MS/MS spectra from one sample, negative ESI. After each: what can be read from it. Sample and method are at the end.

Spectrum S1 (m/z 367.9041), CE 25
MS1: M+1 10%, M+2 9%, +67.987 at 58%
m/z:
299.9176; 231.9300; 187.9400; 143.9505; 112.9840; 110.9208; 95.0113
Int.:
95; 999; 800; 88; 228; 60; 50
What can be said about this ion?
Likely inorganic or metal-containing ion. tR 19.9 min.

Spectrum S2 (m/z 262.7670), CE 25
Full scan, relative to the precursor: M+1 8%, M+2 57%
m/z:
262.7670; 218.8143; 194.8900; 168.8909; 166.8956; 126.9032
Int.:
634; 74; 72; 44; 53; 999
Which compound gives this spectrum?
Likely inorganic or metal-containing ion. tR 19.9 min.

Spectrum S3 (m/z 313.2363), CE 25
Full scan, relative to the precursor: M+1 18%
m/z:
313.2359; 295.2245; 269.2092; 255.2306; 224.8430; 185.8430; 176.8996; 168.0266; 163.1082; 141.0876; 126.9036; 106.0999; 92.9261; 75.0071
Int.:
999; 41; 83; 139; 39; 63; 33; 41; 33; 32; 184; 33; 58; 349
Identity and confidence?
Tentative composition C18H33O4-. tR 19.9 min.

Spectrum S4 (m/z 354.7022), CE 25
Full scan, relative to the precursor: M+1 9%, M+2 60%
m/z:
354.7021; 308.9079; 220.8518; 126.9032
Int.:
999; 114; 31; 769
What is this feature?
Likely inorganic or metal-containing ion. tR 19.9 min.

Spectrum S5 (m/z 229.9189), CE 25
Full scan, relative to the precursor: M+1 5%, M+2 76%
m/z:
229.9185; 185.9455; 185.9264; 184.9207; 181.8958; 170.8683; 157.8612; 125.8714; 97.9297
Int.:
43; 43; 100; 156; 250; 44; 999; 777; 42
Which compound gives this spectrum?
Likely inorganic or metal-containing ion. tR 19.9 min.

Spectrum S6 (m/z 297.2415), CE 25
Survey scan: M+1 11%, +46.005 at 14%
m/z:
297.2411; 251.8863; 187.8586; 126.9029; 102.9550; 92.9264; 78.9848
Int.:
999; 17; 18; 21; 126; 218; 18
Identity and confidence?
Likely inorganic or metal-containing ion. tR 19.9 min.

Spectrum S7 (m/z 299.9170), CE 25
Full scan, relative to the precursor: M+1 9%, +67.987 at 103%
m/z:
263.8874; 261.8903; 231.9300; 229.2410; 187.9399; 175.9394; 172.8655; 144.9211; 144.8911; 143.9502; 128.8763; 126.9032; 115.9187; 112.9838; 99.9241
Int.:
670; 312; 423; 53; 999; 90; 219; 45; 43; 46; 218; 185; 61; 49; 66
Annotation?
Likely inorganic or metal-containing ion. tR 19.9 min.

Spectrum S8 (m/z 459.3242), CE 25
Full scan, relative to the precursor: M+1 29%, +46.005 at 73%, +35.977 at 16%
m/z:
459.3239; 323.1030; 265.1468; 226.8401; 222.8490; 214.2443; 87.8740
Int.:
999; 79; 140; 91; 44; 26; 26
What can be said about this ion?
Tentative composition C32H43O2-. Another ion of the same compound would help confirm this. tR 19.9 min.

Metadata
Organism or sample type: Mus musculus
MS platform: Thermo Q Exactive Plus Orbitrap
Preparation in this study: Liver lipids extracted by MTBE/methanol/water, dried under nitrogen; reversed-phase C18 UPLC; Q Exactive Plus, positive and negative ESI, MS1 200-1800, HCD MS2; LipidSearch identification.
Time: 16 weeks
Method: negative mode, reversed phase C18
Genotype: LBP overexpression knock-in (LBP KI/KI)
Material: liver
Treatment: normal diet
Title: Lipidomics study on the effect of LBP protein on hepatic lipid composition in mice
